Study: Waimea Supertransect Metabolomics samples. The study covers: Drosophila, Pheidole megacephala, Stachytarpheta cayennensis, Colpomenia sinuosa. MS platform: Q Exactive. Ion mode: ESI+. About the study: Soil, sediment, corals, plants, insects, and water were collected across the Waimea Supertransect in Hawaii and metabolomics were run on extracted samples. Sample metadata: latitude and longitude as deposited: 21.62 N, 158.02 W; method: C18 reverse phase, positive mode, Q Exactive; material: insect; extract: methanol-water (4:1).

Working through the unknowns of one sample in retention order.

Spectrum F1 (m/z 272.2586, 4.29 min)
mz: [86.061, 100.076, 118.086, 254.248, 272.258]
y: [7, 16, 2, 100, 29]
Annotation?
Likely formula C16H33NO2 ([M+H]+, ion C16H34NO2+).

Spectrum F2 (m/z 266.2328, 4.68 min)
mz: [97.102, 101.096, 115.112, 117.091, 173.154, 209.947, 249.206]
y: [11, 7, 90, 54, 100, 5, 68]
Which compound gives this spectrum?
[M+NH4]+ of C13H28O4, probably Tri(propylene glycol) butyl ether, CCCCOCC(C)OCC(C)OCC(C)O. Class: Organooxygen compounds. Estimated probability 0.71.
Fragment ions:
249.206 = C13H29O4+ (loss of NH3)
173.154 = C10H21O2+ (piece *C(C)COC(C)COCCCC)
117.091 = C6H13O2+ (piece *CC(C)OCC(C)O)
115.112 = C7H15O+ (piece *C(C)COCCCC)
101.096 = C6H13O+
97.102 = C7H13+
Possible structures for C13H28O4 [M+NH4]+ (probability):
Tri(propylene glycol) butyl ether, CCCCOCC(C)OCC(C)OCC(C)O: 71%
3-[3-(3-butoxypropoxy)propoxy]propan-1-ol, CCCCOCCCOCCCOCCCO: 8%
none of these: 21%

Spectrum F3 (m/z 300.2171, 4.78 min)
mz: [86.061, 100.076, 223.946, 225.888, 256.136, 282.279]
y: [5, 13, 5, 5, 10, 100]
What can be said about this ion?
Best ion formula, uncertain: C16H30NO4+. The call may need more than this one scan. Some main peaks are unassigned, so the spectrum may be mixed.

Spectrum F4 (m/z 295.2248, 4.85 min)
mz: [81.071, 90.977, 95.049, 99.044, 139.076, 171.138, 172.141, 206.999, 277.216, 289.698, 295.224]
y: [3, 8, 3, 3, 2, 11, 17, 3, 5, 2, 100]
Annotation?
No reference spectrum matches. No confident formula. Neutral losses: H2O to 277.216. Small ions: 95.049 C6H7O+, 81.071 C6H9+.

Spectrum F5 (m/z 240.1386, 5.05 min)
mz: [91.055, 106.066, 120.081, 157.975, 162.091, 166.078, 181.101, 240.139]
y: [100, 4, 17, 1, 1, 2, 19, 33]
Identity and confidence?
Tentatively N,N-dibenzylacetamide, CC(=O)N(Cc1ccccc1)Cc1ccccc1 (C16H17NO, [M+H]+). Class: Benzene and substituted derivatives. Estimated probability 0.59.
Fragment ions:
240.139 = C16H18NO+ (precursor)
181.101 = C14H13+ (loss of C2H5NO)
120.081 = C8H10N+
106.066 = C7H8N+
91.055 = C7H7+
Possible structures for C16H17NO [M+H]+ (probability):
N,N-dibenzylacetamide, CC(=O)N(Cc1ccccc1)Cc1ccccc1: 59%
none of these: 41%

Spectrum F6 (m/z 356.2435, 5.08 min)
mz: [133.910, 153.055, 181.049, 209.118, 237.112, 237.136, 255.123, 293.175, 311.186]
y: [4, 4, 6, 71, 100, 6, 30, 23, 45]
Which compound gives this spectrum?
Likely formula C19H30O5 ([M+NH4]+, ion C19H34NO5+). Estimated probability 0.87.
Fragment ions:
311.186 = C17H27O5+ (loss of C2H7N)
293.175 = C17H25O4+ (loss of C2H9NO)
255.123 = C13H19O5+
209.118 = C12H17O3+
181.049 = C9H9O4+
153.055 = C8H9O3+

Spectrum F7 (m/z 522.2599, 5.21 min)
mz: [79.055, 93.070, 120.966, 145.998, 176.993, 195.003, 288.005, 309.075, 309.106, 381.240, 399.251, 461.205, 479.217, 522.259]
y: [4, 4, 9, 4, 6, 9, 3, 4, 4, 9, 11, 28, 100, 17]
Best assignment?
The ion is C25H42NNaO7P+.

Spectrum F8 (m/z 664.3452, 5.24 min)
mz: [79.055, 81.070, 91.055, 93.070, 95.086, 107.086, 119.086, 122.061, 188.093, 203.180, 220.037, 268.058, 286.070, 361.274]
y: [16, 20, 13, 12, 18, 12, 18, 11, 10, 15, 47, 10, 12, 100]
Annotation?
Likely formula C31H54NO12P ([M+H]+, ion C31H55NO12P+). Class: Glycerophospholipids. Estimated probability 0.86.
Fragment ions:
361.274 = C23H37O3+
286.070 = C8H17NO8P+
220.037 = C7H11NO5P+
203.180 = C15H23+
188.093 = C8H14NO4+
122.061 = C7H8NO+
119.086 = C9H11+
107.086 = C8H11+
95.086 = C7H11+
93.070 = C7H9+
91.055 = C7H7+
81.070 = C6H9+
79.055 = C6H7+
Possible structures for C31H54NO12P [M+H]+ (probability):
CCCCCC=CCC=CCC=CCC=CCCCC(=O)OC(CO)COP(=O)(O)OCCNCC1(O)OCC(O)C(O)C1O (in silico): 15%
CCCCCC=CCC=CCC=CCC=CCCCC(=O)OCC(O)COP(=O)(O)OCCNCC1(O)OCC(O)C(O)C1O (in silico): 3%
none of these: 82%

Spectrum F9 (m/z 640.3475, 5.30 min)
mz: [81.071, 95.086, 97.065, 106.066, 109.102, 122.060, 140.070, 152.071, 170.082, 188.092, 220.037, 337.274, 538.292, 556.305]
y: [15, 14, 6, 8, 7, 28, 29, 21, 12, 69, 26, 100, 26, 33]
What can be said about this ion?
Likely formula C29H54NO12P ([M+H]+, ion C29H55NO12P+). Estimated probability 0.91.
Fragment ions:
556.305 = C28H47NO8P+ (loss of CH8O4)
220.037 = C7H11NO5P+
188.092 = C8H14NO4+
170.082 = C8H12NO3+
152.071 = C8H10NO2+
140.070 = C7H10NO2+
122.060 = C7H8NO+
109.102 = C8H13+
106.066 = C7H8N+
97.065 = C6H9O+
95.086 = C7H11+
81.071 = C6H9+
Possible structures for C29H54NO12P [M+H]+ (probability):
CCCCCC=CCC=CCCCCCCCC(=O)OCC(O)COP(=O)(O)OCCNCC1(O)OCC(O)C(O)C1O: 39%
CCCCCC=CCC=CCCCCCCCC(=O)OC(CO)COP(=O)(O)OCCNCC1(O)OCC(O)C(O)C1O: 27%
Hexosyl LPE 18:2, CCCCCC=CCC=CCCCCCCCC(=O)OC(CO)COP(=O)(O)OCCNC1OC(CO)C(O)C(O)C1O: 6%
none of these: 28%

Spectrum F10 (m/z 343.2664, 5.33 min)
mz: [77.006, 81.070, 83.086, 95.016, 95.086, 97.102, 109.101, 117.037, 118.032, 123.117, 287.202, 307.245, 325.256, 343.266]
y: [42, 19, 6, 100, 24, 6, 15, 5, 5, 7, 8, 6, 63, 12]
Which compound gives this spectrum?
Likely formula C20H38O2S ([M+H]+, ion C20H39O2S+). Estimated probability 0.76.
Fragment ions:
343.266 = C20H39O2S+ (precursor)
123.117 = C9H15+
117.037 = C5H9OS+
109.101 = C8H13+
97.102 = C7H13+
95.086 = C7H11+
95.016 = C2H7O2S+
83.086 = C6H11+
81.070 = C6H9+
77.006 = C2H5OS+
Possible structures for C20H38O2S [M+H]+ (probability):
CCCCCC=CCC=CCCCCCCCCS(=O)CCO (in silico): 18%
none of these: 82%

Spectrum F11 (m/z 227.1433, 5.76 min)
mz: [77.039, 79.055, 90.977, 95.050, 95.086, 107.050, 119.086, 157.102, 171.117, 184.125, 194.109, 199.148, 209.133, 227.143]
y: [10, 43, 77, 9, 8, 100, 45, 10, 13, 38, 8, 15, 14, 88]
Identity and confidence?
Best ion formula, uncertain: C16H19O+. Estimated probability 0.84.
Fragment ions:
227.143 = C16H19O+ (precursor)
209.133 = C16H17+ (loss of H2O)
184.125 = C14H16+•
171.117 = C13H15+ (loss of C3H4O)
157.102 = C12H13+ (loss of C4H6O)
119.086 = C9H11+
107.050 = C7H7O+
95.086 = C7H11+
95.050 = C6H7O+
79.055 = C6H7+
77.039 = C6H5+

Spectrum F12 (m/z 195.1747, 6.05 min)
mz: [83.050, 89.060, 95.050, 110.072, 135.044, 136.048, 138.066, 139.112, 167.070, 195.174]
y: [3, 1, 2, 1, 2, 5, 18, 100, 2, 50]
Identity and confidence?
Likely formula C13H22O ([M+H]+, ion C13H23O+). Estimated probability 0.88.
Fragment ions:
195.174 = C13H23O+ (precursor)
139.112 = C9H15O+ (loss of C4H8)

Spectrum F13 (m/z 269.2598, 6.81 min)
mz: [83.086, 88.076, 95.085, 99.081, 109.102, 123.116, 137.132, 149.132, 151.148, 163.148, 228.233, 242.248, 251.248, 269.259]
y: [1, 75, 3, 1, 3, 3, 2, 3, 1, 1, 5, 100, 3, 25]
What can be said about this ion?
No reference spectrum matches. Ranked ion formulas (unconfirmed): C16H33N2O+ (score 0.77, explains 77%). If right, neutral C16H32N2O, [M+H]+. Under C16H33N2O+: fragments: 242.248 C15H32NO+, 228.233 C14H30NO+, 88.076 C4H10NO+.

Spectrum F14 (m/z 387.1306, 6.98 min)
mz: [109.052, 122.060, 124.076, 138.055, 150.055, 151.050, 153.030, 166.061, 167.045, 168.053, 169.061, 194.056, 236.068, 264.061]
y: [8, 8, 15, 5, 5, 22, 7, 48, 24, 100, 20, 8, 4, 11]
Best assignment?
Tentatively COc1ccc(N=NC(C(C)=O)C(=O)Nc2ccccc2OC)c([N+](=O)[O-])c1 or a related isomer (C18H18N4O6, [M+H]+). Estimated probability 0.52.
Fragment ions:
236.068 = C10H10N3O4+
194.056 = C8H8N3O3+
169.061 = C7H9N2O3+
168.053 = C7H8N2O3+•
167.045 = C7H7N2O3+
166.061 = C7H8N3O2+
153.030 = C6H5N2O3+
151.050 = C7H7N2O2+
150.055 = C8H8NO2+
138.055 = C7H8NO2+
124.076 = C7H10NO+
122.060 = C7H8NO+
Possible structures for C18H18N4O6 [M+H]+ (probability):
COc1ccc(N=NC(C(C)=O)C(=O)Nc2ccccc2OC)c([N+](=O)[O-])c1: 33%
COc1cc([N+](=O)[O-])ccc1N=NC(C(C)=O)C(=O)Nc1ccccc1OC: 23%
none of these: 44%

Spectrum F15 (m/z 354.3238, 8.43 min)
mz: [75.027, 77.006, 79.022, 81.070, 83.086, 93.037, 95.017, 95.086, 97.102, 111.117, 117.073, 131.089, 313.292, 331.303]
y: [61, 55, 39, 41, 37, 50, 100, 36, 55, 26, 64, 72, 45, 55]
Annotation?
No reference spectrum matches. No confident formula. Small ions: 111.117 C8H15+, 97.102 C7H13+, 95.086 C7H11+, 83.086 C6H11+, 81.070 C6H9+.

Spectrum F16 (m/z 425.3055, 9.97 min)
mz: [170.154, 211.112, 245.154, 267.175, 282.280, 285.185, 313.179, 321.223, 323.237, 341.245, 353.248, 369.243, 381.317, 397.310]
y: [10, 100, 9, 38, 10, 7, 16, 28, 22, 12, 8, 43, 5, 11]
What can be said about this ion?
Best ion formula, uncertain: C28H41O3+. Estimated probability 0.83.
Fragment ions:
397.310 = C27H41O2+ (loss of CO)
381.317 = C27H41O+ (loss of CO2)
369.243 = C24H33O3+ (loss of C4H8)
353.248 = C24H33O2+ (loss of C4H8O)
321.223 = C23H29O+
267.175 = C19H23O+
211.112 = C15H15O+

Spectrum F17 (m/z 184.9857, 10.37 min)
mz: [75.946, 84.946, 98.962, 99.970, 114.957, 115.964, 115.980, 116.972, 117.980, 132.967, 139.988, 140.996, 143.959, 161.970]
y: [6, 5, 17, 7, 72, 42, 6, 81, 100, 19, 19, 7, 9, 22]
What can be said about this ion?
Reads as inorganic or metal-containing ion. Estimated probability 0.80.

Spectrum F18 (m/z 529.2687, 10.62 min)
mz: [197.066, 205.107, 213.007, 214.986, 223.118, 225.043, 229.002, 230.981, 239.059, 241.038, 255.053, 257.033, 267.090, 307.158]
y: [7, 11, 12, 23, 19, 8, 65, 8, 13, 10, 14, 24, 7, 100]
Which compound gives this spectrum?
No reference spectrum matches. Ranked ion formulas (unconfirmed): C23H45O11S+ (score 0.87, explains 93%). If right, neutral C23H44O11S, [M+H]+. Under C23H45O11S+: assigned ions: 307.158 C14H27O5S+, 267.090 C10H19O6S+, 257.033 C7H13O8S+, 255.053 C8H15O7S+, 241.038 C7H13O7S+, 239.059 C8H15O6S+, 230.981 C4H7O9S+, 229.002 C5H9O8S+, 225.043 C7H13O6S+, 223.118 C9H19O6+, 214.986 C4H7O8S+, 213.007 C5H9O7S+, 205.107 C9H17O5+, 197.066 C6H13O7+.

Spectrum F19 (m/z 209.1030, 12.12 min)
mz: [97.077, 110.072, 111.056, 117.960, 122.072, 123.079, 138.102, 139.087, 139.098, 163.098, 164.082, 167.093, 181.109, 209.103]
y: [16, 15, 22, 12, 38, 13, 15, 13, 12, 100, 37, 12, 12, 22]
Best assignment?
Likely formula C9H12N4O2 ([M+H]+, ion C9H13N4O2+). Estimated probability 0.78.
Fragment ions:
209.103 = C9H13N4O2+ (precursor)
181.109 = C8H13N4O+ (loss of CO)
167.093 = C7H11N4O+ (loss of C2H2O)
164.082 = C8H10N3O+ (loss of CH3NO)
163.098 = C8H11N4+ (loss of CH2O2)
139.098 = C6H11N4+ (loss of C3H2O2)
139.087 = C7H11N2O+ (loss of C2H2N2O)
138.102 = C7H12N3+ (loss of C2HNO2)
123.079 = C6H9N3+•
122.072 = C6H8N3+ (loss of C3H5NO2)
111.056 = C5H7N2O+ (loss of C4H6N2O)
110.072 = C5H8N3+ (loss of C4H5NO2)
97.077 = C5H9N2+

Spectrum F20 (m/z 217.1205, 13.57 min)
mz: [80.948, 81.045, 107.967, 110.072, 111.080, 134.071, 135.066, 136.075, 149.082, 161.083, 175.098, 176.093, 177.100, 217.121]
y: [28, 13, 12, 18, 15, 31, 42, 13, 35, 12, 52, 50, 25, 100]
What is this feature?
Best ion formula, uncertain: C10H13N6+. Estimated probability 0.74.
Fragment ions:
217.121 = C10H13N6+ (precursor)
176.093 = C8H10N5+ (loss of C2H3N)
175.098 = C9H11N4+ (loss of CH2N2)
161.083 = C8H9N4+ (loss of C2H4N2)
149.082 = C7H9N4+ (loss of C3H4N2)
136.075 = C6H8N4+•
135.066 = C6H7N4+ (loss of C4H6N2)
134.071 = C7H8N3+ (loss of C3H5N3)
110.072 = C5H8N3+
81.045 = C4H5N2+

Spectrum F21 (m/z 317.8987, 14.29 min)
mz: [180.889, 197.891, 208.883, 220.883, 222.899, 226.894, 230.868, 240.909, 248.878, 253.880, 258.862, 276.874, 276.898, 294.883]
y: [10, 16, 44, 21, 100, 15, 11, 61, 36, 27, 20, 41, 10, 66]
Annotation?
Reads as inorganic or metal-containing ion. Estimated probability 0.80.

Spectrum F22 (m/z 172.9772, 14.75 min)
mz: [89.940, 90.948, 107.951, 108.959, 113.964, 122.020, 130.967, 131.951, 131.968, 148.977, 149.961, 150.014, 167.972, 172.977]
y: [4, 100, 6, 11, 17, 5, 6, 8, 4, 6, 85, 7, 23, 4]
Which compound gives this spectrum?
Reads as inorganic or metal-containing ion. Estimated probability 0.80.
